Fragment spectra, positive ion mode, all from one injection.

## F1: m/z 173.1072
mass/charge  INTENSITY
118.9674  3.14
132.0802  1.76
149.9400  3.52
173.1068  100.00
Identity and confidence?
Tentative composition C11H13N2+. This scan alone may not settle the call. Observed at 9.5 min.

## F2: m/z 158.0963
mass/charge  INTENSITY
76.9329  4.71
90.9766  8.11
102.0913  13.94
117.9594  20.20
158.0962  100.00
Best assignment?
Likely inorganic or metal-containing ion. This scan alone may not settle the call. Estimated probability 0.78. Observed at 9.5 min.

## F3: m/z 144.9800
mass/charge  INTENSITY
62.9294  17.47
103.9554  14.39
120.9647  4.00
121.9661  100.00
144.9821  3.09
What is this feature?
Likely inorganic or metal-containing ion. This scan alone may not settle the call. Estimated probability 0.78. Observed at 9.6 min.

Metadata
Species: Rattus
MS platform: Q Exactive
Preparation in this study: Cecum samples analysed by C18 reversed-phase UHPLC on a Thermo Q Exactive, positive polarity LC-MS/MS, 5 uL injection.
Material: cecum
Method: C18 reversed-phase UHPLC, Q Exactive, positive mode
Project: SEED - Rat Cecum
Accession: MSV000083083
